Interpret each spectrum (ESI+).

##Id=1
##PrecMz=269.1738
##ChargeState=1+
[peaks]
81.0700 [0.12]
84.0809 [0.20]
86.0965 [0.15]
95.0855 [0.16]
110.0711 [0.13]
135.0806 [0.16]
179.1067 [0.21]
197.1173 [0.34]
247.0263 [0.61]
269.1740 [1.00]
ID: Low-mass fragments fit 95.0855 C7H11+, 86.0965 C5H12N+, 84.0809 C5H10N+, 81.0700 C6H9+. Often a marker: 86.0965 (leucine or isoleucine immonium), 84.0809 (lysine or pipecolate immonium); isomers are possible. Observed at 137 s.

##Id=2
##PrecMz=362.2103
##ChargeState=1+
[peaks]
70.0655 [0.45] C4H8N+
72.0811 [0.37] C4H10N+
86.0965 [0.84] C5H12N+
104.0529 [0.49] C4H10NS+
116.0706 [0.32] C5H10NO2+
120.0808 [1.00] C8H10N+
158.0999 [0.46] C8H16NS+
203.1212 [0.90] C9H19N2OS+
217.1366 [0.29] C10H21N2OS+
231.1168 [0.30] C10H19N2O2S+
ID: Ion formula probably C16H32N3O4S+. Estimated probability 0.61. Observed at 138 s.
Candidates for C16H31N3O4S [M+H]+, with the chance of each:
- 14% Val-Met-Ile, CCC(C)C(NC(=O)C(CCSC)NC(=O)C(N)C(C)C)C(=O)O
- 6% Val-Met-Leu, CSCCC(NC(=O)C(N)C(C)C)C(=O)NC(CC(C)C)C(=O)O
- 6% Leu-Met-Val, CSCCC(NC(=O)C(N)CC(C)C)C(=O)NC(C(=O)O)C(C)C
- 5% Met-Val-Ile, CCC(C)C(NC(=O)C(NC(=O)C(N)CCSC)C(C)C)C(=O)O
- 69% other

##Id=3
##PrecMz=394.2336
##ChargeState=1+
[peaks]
70.0654 [0.20] C4H8N+
72.0811 [0.39] C4H10N+
84.0809 [0.21] C5H10N+
86.0965 [0.69] C5H12N+
120.0808 [0.16] C8H10N+
129.1023 [0.12] C6H13N2O+
136.0757 [1.00] C8H10NO+
235.1440 [0.65] C13H19N2O2+
236.1474 [0.11]
263.1387 [0.17] C14H19N2O3+
ID: [M+H]+ of C20H31N3O5; a weak lead is Tyr-Val-Ile, CCC(C)C(NC(=O)C(NC(=O)C(N)Cc1ccc(O)cc1)C(C)C)C(=O)O or something close to it. Estimated probability 0.51. Observed at 138 s.
Candidates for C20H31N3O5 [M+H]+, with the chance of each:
- 20% Tyr-Val-Ile, CCC(C)C(NC(=O)C(NC(=O)C(N)Cc1ccc(O)cc1)C(C)C)C(=O)O
- 4% Tyr-Val-Leu, CC(C)CC(NC(=O)C(NC(=O)C(N)Cc1ccc(O)cc1)C(C)C)C(=O)O
- 76% other

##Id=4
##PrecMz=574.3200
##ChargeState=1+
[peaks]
70.0655 [0.13] C4H8N+
72.0811 [0.16] C4H10N+
81.0337 [0.10] C5H5O+
86.0965 [0.24] C5H12N+
150.0914 [1.00] C9H12NO+
151.0948 [0.10]
206.1176 [0.56] C12H16NO2+
520.2805 [0.41]
521.2834 [0.16]
574.3127 [0.10]
ID: Ion formula probably C24H44N7O9+. The call may need more than this one scan. Estimated probability 0.55. Observed at 139 s.

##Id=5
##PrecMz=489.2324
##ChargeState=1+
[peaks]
70.0654 [0.76] C4H8N+
72.0811 [0.20] C4H10N+
86.0965 [0.52] C5H12N+
112.0869 [0.11] C5H10N3+
113.0710 [0.24] C5H9N2O+
120.0807 [0.12] C8H10N+
255.1013 [0.13] C16H15O3+
297.1115 [0.19] C18H17O4+
471.2240 [0.12] C24H31N4O6+ (loss of H2O)
489.2342 [1.00] C24H33N4O7+ precursor
ID: Ion C24H33N4O7+, likely [M+H]+ of C24H32N4O7; structure open. A better scan would help confirm this. Estimated probability 0.72. Observed at 140 s.

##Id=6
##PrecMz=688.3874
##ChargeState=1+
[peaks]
70.0655 [0.19] C4H8N+
72.0811 [0.38] C4H10N+
84.0809 [0.15] C5H10N+
86.0965 [1.00] C5H12N+
120.0808 [0.22] C8H10N+
129.1022 [0.11] C6H13N2O+
131.1180 [0.29] C6H15N2O+
225.1237 [0.15] C11H17N2O3+
242.1498 [0.36] C11H20N3O3+
298.1391 [0.11]
ID: Ion C30H54N7O11+, likely [M+H]+ of C30H53N7O11; structure open. Estimated probability 0.74. Observed at 140 s.

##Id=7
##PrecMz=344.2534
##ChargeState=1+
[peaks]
70.0655 [0.09] C4H8N+
72.0811 [0.33] C4H10N+
86.0966 [1.00] C5H12N+
87.0998 [0.06]
132.1018 [0.07] C6H14NO2+
185.1649 [0.38] C10H21N2O+
186.1684 [0.05]
199.1804 [0.16] C11H23N2O+
213.1597 [0.13] C11H21N2O2+
227.1761 [0.05] C12H23N2O2+
ID: [M+H]+ of C17H33N3O4; a weak lead is Val-Leu-Ile, CCC(C)C(NC(=O)C(CC(C)C)NC(=O)C(N)C(C)C)C(=O)O or something close to it. Class: Polypeptides. A better scan would help confirm this. Estimated probability 0.51. Observed at 141 s.
Candidates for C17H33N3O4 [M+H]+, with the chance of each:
- 5% Val-Ile-Ile, CCC(C)C(NC(=O)C(NC(=O)C(N)C(C)C)C(C)CC)C(=O)O
- 4% Val-Ile-Leu, CCC(C)C(NC(=O)C(N)C(C)C)C(=O)NC(CC(C)C)C(=O)O
- 3% Val-Leu-Ile, CCC(C)C(NC(=O)C(CC(C)C)NC(=O)C(N)C(C)C)C(=O)O
- 88% other

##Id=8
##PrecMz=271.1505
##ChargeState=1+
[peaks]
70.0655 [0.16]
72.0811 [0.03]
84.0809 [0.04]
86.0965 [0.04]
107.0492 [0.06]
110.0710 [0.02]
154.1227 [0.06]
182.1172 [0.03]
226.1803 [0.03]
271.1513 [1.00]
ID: Candidate ion formulas, none certain: C9H23N2O7+ 0.11. Low-mass fragments fit 72.0811 C4H10N+, 70.0655 C4H8N+. Often a marker: 70.0655 (proline immonium); isomers are possible. Observed at 141 s.

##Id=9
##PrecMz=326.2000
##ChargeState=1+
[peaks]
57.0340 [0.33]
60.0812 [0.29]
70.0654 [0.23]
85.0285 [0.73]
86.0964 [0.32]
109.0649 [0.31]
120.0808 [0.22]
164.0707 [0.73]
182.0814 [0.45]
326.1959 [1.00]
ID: Low-mass fragments fit 120.0808 C8H10N+, 86.0964 C5H12N+, 85.0285 C4H5O2+, 70.0654 C4H8N+, 60.0812 C3H10N+, 57.0340 C3H5O+. Often a marker: 120.0808 (phenylalanine immonium), 86.0964 (leucine or isoleucine immonium), 85.0285 (the acylcarnitine marker); isomers are possible. Observed at 141 s.

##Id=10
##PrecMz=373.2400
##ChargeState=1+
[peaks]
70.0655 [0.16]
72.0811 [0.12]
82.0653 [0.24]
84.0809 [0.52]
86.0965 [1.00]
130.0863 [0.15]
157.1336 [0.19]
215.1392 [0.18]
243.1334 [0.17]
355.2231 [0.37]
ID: Low-mass fragments fit 86.0965 C5H12N+, 84.0809 C5H10N+, 82.0653 C5H8N+, 72.0811 C4H10N+, 70.0655 C4H8N+. Often a marker: 86.0965 (leucine or isoleucine immonium), 84.0809 (lysine or pipecolate immonium), 70.0655 (proline immonium); isomers are possible. Observed at 142 s.

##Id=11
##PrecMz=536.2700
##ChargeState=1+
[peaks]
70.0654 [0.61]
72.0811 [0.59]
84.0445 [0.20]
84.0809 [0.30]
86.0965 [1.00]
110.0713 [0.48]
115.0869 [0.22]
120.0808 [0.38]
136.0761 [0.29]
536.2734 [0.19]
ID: Low-mass fragments fit 120.0808 C8H10N+, 115.0869 C5H11N2O+, 86.0965 C5H12N+, 84.0809 C5H10N+, 84.0445 C4H6NO+, 72.0811 C4H10N+, 70.0654 C4H8N+. Often a marker: 120.0808 (phenylalanine immonium), 86.0965 (leucine or isoleucine immonium), 84.0809 (lysine or pipecolate immonium); isomers are possible. Observed at 142 s.

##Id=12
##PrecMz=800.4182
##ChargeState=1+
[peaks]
70.0655 [0.50] C4H8N+
84.0445 [0.37] C4H6NO+
86.0966 [0.18] C5H12N+
101.0710 [1.00] C4H9N2O+
115.0866 [0.12] C5H11N2O+
157.0972 [0.19] C7H13N2O2+
185.0923 [0.13] C8H13N2O3+
226.1188 [0.24] C10H16N3O3+
313.1500 [0.16]
426.2355 [0.09]
ID: Ion C34H58N9O13+, likely [M+H]+ of C34H57N9O13; structure open. Estimated probability 0.78. Observed at 142 s.

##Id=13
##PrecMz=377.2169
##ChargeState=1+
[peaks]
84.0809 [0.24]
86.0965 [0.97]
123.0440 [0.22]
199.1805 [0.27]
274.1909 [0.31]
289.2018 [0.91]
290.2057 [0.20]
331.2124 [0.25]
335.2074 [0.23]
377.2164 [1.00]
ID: Candidate ion formulas, none certain: C19H29N4O4+ 0.27. Mass differences fit C2H2O to 335.2074, CH2O2 to 331.2124. Low-mass fragments fit 86.0965 C5H12N+, 84.0809 C5H10N+. Often a marker: 86.0965 (leucine or isoleucine immonium), 84.0809 (lysine or pipecolate immonium); isomers are possible. Observed at 143 s.

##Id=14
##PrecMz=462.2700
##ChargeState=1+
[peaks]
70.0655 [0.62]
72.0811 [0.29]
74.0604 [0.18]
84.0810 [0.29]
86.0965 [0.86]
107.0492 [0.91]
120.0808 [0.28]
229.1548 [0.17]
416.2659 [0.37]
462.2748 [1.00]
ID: Mass differences fit CH2O2 to 416.2659. Low-mass fragments fit 120.0808 C8H10N+, 86.0965 C5H12N+, 84.0810 C5H10N+, 74.0604 C3H8NO+, 72.0811 C4H10N+, 70.0655 C4H8N+. Often a marker: 120.0808 (phenylalanine immonium), 86.0965 (leucine or isoleucine immonium), 84.0810 (lysine or pipecolate immonium); isomers are possible. Observed at 144 s.

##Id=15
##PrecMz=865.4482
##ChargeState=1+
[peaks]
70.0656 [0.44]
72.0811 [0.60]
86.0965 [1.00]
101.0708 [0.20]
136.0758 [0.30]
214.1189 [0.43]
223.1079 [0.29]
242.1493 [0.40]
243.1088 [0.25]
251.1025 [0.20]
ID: Low-mass fragments fit 101.0708 C4H9N2O+, 86.0965 C5H12N+, 72.0811 C4H10N+, 70.0656 C4H8N+. Often a marker: 86.0965 (leucine or isoleucine immonium), 70.0656 (proline immonium); isomers are possible. Observed at 144 s.

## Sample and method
Organism or sample type: Mus musculus
Mass spectrometer: Q Exactive
Preparation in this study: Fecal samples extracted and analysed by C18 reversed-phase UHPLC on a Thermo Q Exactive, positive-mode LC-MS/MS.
Time: day 4 of sleep disruption
Method: C18 RP UHPLC, Q Exactive, positive mode
Treatment: sleep disruption
Latitude and longitude as deposited: 42.06 N, 87.67 W
Material: feces
Medium: regular chow diet
Strain: C57BL/6N
Project: ONR MouseStudy
